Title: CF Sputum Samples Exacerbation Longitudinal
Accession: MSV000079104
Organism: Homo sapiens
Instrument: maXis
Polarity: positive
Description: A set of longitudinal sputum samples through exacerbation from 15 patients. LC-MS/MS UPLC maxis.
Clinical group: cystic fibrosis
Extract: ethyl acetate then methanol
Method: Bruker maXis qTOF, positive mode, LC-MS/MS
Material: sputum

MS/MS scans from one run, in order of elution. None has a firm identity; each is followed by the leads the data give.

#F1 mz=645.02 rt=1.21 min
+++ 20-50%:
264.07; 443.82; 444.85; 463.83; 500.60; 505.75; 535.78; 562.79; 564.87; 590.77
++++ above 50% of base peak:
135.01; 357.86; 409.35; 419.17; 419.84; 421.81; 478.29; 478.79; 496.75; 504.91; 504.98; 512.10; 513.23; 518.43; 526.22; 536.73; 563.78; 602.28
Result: Likely inorganic or metal-containing ion.

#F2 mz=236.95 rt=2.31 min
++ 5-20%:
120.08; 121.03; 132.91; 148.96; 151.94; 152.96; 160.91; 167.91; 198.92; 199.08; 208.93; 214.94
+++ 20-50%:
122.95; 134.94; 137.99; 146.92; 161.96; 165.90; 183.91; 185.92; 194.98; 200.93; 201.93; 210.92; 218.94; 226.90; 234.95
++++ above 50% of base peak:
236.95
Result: Likely inorganic or metal-containing ion.

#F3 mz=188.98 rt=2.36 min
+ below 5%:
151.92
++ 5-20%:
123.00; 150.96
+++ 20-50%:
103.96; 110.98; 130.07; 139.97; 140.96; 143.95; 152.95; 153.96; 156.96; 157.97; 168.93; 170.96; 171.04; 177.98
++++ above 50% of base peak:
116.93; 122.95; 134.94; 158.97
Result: Likely inorganic or metal-containing ion.

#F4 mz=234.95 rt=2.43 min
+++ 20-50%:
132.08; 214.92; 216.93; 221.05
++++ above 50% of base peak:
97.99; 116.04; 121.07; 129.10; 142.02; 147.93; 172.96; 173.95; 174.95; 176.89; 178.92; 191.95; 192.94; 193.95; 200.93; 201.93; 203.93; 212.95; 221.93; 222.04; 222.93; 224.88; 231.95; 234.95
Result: Likely inorganic or metal-containing ion.

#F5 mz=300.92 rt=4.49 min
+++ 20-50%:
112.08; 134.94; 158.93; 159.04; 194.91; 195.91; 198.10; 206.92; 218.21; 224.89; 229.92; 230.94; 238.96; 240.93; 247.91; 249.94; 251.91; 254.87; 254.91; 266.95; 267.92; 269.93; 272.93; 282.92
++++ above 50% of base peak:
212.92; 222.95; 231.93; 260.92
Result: Likely inorganic or metal-containing ion.

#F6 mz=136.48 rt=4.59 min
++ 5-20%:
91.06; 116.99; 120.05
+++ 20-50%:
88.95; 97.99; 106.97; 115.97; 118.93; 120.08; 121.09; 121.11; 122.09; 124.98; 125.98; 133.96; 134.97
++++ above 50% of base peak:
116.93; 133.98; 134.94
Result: Likely inorganic or metal-containing ion. This scan alone may not settle the call.

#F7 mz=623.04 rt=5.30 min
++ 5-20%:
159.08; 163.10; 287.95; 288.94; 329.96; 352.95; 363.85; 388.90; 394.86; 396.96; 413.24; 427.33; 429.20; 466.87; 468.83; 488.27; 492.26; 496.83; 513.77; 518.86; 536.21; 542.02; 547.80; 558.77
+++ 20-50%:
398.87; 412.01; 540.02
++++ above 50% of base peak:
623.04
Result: Likely inorganic or metal-containing ion.

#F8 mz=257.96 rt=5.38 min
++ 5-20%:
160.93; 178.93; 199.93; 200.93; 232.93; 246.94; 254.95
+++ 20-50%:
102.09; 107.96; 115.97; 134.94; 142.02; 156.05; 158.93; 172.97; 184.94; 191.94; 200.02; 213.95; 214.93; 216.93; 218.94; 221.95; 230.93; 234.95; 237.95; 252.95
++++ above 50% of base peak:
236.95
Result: Likely inorganic or metal-containing ion.

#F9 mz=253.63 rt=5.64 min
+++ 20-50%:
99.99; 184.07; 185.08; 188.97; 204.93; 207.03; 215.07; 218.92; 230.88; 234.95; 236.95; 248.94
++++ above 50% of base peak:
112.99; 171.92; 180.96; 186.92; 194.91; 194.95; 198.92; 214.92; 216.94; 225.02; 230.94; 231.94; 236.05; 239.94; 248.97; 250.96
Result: Likely inorganic or metal-containing ion.

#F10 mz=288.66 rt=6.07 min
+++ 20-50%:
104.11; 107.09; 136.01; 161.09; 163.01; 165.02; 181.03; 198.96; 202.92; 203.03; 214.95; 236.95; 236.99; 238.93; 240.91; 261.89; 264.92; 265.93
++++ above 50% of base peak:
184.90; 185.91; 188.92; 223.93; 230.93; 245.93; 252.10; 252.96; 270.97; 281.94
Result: Likely inorganic or metal-containing ion.

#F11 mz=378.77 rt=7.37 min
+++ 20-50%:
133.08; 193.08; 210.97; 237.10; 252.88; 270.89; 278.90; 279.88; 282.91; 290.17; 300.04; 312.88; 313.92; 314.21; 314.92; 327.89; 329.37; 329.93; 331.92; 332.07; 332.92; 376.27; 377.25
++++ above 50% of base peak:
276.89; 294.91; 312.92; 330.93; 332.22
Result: Likely inorganic or metal-containing ion.

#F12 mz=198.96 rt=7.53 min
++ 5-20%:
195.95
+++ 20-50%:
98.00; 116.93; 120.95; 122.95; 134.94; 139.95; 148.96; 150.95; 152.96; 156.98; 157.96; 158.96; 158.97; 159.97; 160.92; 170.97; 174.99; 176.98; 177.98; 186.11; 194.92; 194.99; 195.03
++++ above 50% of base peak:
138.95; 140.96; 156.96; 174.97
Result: Likely inorganic or metal-containing ion.

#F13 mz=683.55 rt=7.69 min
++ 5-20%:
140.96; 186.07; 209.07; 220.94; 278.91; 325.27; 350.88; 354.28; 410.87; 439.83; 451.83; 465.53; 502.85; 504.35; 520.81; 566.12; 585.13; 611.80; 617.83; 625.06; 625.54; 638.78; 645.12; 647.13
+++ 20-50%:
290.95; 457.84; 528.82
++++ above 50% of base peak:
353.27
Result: Likely inorganic or metal-containing ion.

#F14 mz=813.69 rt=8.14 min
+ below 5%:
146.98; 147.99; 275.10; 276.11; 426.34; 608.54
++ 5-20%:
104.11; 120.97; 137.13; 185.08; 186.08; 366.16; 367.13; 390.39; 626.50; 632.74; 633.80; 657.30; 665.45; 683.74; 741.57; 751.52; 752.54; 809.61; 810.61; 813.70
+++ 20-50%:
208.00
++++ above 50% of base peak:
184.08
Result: Probably SM 42:2;O2, C47H93N2O6P, as [M+H]+.

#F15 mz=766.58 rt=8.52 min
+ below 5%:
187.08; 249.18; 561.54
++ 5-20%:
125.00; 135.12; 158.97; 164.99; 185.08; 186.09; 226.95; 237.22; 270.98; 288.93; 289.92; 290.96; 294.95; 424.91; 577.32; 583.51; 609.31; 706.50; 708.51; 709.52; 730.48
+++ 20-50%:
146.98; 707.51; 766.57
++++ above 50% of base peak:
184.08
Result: Tentative composition C44H81NO7P+. Class: Glycerophospholipids.

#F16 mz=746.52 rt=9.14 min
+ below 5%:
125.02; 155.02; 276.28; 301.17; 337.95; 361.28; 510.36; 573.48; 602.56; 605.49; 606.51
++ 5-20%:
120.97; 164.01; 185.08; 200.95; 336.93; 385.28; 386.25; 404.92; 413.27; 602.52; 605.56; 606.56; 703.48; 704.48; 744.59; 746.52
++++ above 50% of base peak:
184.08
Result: Tentative composition C41H74NNaO7P+. Class: Glycerophospholipids. This ion alone may not settle the call.

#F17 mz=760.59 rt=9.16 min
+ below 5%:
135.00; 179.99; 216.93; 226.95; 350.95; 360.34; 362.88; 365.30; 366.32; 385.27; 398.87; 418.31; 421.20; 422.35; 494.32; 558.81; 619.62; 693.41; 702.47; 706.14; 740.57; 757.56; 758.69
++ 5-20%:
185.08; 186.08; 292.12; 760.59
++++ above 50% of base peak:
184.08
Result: A weak lead: PC 34:1, C42H82NO8P, [M+H]+. This scan alone may not settle the call.

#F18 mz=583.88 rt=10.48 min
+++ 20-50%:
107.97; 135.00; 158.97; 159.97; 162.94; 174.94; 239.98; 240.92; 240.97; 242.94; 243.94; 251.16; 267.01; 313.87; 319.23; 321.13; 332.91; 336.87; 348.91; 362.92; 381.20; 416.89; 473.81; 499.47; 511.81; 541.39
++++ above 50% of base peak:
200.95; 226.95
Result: Likely inorganic or metal-containing ion.

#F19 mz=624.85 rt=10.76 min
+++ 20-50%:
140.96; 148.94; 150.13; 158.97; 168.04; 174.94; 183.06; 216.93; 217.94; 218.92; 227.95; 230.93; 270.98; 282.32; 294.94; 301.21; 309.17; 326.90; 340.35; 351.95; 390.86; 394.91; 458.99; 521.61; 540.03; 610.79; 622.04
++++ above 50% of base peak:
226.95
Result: Likely inorganic or metal-containing ion.
